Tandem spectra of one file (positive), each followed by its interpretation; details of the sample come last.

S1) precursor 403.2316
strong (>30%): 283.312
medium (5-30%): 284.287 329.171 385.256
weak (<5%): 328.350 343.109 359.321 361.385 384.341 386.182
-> Tentative composition C20H35O8+. A better scan would help confirm this. Some main peaks are unassigned, so the spectrum may be mixed. RT = 34.0 min

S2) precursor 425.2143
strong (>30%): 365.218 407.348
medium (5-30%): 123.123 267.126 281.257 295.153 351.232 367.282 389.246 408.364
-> Tentative composition C20H34NaO8+. RT = 30.0 min.
Assigned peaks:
295.153 C14H24NaO5+
365.218 C17H33O8+ (loss of C3HNa)

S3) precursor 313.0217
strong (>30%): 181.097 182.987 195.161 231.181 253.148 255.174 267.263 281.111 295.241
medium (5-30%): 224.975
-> No confident formula. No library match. RT = 2.6 min

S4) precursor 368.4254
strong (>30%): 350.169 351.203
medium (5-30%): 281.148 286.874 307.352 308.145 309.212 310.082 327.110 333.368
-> Tentative composition C25H54N+. Some main peaks are unassigned, so the spectrum may be mixed. RT = 30.7 min

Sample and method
Mass spectrometer: LTQ Velos ETD
Study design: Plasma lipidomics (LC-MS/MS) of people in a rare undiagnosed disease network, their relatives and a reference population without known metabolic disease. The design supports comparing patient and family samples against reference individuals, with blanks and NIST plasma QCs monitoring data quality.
Method: LC-MS/MS lipidomics positive mode
Run type: pooled QC
Study: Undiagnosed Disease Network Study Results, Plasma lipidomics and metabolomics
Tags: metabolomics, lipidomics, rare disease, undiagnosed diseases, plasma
